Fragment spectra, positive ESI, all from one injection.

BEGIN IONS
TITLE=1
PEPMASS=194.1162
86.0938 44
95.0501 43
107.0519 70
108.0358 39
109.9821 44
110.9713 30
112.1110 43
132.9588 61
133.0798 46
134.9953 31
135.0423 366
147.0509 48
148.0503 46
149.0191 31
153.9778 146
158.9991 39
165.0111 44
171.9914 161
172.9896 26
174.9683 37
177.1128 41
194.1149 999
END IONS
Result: Ion formula probably C11H16NO2+. A better scan would help confirm this. Elutes at 3.0 min.

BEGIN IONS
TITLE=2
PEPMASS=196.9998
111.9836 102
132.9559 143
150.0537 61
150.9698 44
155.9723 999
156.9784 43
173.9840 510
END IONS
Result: Reads as inorganic or metal-containing ion. Elutes at 3.0 min.

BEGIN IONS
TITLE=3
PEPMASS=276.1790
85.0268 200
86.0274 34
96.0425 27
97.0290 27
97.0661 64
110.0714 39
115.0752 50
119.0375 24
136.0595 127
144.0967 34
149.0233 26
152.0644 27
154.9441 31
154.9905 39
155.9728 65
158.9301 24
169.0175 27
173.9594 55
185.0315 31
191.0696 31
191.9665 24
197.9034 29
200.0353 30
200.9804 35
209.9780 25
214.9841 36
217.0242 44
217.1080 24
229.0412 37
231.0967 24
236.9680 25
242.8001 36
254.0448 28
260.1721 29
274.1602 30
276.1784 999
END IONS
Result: Ion formula probably C13H26NO5+. A better scan would help confirm this. Elutes at 3.0 min.

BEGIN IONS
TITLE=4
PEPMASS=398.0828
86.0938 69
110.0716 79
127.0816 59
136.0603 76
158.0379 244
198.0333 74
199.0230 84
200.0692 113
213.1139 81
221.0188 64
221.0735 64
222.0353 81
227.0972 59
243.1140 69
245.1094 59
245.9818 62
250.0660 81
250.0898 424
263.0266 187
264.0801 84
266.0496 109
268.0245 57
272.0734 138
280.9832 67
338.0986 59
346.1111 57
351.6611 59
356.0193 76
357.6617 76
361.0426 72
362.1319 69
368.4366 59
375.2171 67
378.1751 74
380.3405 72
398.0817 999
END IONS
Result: Ion formula probably C12H18N5NaO7P+. Elutes at 3.0 min.
Chance of each structure for C12H18N5O7P [M+Na]+: 19% COP(=O)(OC)OCC1OC(n2cnc3c(N)ncnc32)C(O)C1O | 12% CCOP(=O)(O)OCC1OC(n2cnc3c(N)ncnc32)C(O)C1O | 3% CCOC1C(O)C(COP(=O)(O)O)OC1n1cnc2c(N)ncnc21 | 3% CC(C)(OP(=O)(O)O)C1OC(n2cnc3c(N)ncnc32)C(O)C1O | 63% something else

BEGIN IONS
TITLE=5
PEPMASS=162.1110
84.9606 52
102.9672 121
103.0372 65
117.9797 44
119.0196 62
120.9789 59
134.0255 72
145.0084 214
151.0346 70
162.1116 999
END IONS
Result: Ion formula probably C7H16NO3+. A better scan would help confirm this. Elutes at 3.0 min.

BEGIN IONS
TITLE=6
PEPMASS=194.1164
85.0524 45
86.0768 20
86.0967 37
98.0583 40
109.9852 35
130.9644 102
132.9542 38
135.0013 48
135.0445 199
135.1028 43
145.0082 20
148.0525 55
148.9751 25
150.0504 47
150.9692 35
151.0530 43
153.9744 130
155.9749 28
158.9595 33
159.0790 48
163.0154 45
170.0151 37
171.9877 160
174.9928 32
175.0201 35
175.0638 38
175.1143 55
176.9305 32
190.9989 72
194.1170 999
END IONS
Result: Ion formula probably C11H16NO2+. Elutes at 3.0 min.

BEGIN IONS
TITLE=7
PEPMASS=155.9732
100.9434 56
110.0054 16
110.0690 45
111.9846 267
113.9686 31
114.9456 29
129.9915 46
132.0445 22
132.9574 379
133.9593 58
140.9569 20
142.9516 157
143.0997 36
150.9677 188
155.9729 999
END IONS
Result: Reads as inorganic or metal-containing ion. Elutes at 3.0 min.

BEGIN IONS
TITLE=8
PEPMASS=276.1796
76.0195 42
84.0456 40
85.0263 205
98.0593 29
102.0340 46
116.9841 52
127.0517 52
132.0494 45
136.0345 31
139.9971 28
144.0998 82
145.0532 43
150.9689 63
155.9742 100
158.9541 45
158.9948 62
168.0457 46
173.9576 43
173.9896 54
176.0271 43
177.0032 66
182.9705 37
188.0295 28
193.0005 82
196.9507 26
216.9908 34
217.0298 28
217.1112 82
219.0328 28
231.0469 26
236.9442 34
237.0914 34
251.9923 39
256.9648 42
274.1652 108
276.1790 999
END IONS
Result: Ion formula probably C13H26NO5+. Elutes at 3.0 min.

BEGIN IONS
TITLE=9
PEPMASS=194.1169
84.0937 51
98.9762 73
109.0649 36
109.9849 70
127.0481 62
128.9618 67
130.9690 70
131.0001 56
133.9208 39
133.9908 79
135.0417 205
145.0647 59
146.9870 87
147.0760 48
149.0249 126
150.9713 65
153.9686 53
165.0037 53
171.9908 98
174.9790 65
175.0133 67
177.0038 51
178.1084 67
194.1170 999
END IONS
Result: Ion formula probably C11H16NO2+. Elutes at 3.0 min.

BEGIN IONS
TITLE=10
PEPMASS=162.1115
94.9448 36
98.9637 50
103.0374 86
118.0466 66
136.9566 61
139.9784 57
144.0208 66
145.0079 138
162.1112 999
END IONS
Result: Ion formula probably C7H16NO3+. A better scan would help confirm this. Elutes at 3.0 min.

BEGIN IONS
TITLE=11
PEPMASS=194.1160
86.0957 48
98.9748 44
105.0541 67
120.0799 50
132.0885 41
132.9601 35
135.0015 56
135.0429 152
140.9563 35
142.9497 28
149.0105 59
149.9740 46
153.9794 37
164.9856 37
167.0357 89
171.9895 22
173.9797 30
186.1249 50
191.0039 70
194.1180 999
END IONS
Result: Mass differences fit C3H9N to 135.0429. Fragments with one fitting formula: 120.0799 C8H10N+, 86.0957 C5H12N+. No confident formula. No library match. Elutes at 3.1 min.

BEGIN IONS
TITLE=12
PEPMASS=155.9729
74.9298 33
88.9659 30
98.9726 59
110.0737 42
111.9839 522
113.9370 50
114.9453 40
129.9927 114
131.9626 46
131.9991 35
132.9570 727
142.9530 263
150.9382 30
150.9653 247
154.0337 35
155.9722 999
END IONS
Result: Reads as inorganic or metal-containing ion. Elutes at 3.1 min.

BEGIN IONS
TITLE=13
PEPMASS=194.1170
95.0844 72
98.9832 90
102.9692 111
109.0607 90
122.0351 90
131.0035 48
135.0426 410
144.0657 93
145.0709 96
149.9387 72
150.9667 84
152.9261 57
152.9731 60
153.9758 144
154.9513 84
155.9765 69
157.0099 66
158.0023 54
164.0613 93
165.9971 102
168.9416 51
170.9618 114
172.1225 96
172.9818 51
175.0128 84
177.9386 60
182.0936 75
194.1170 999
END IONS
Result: Ion formula probably C11H16NO2+. Elutes at 3.1 min.

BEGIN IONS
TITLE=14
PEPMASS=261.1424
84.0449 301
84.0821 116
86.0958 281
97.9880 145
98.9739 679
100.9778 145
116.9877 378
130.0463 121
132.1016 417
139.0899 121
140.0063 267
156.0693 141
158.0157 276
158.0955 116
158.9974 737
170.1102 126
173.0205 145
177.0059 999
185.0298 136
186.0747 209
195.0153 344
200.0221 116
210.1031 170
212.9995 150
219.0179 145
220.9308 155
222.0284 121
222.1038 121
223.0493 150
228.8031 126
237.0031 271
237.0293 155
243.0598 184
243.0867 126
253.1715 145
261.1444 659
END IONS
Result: The ion is C11H21N2O5+. A better scan would help confirm this. Some main peaks are unassigned, so the spectrum may be mixed. Elutes at 3.1 min.

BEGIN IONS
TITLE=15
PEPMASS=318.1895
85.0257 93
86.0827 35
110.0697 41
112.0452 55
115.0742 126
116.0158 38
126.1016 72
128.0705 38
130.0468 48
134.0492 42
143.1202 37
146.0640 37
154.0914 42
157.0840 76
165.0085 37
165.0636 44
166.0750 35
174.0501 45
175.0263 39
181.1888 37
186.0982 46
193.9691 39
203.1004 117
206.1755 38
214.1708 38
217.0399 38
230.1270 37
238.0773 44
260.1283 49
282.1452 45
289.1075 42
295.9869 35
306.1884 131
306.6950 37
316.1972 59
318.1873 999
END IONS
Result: Ion formula probably C15H28NO6+. The call may need more than this one scan. Elutes at 3.1 min.

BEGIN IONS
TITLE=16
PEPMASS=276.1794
76.0401 9 C2H6NO2+
85.0288 140 C4H5O2+
86.0949 32 C5H12N+
103.0378 9 C4H7O3+
115.0735 10 C6H11O2+
116.0751 11
117.0703 9 C9H9+
120.0820 12
121.0286 14 C7H5O2+
121.0618 9
129.0772 9
136.0742 11 C8H10NO+
145.0520 20
147.1104 10
152.0576 16
158.9969 15
167.1000 10
176.0942 9
188.0705 9
199.0904 15
202.9905 9
214.9707 9
215.8538 15
217.0148 10
217.0938 14
221.0157 10
229.0997 12
235.0387 11
236.9858 9
244.0395 11
246.0533 10
256.0891 9
257.0900 9
273.0258 11
274.1851 9
276.1788 999 C13H26NO5+ precursor
END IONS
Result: Tentatively the lipid CAR 6:0;O (C13H25NO5, [M+H]+). Elutes at 3.1 min.

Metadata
Organism: Mus musculus
Acquired on: maXis
Study: CalTech murine model autism study
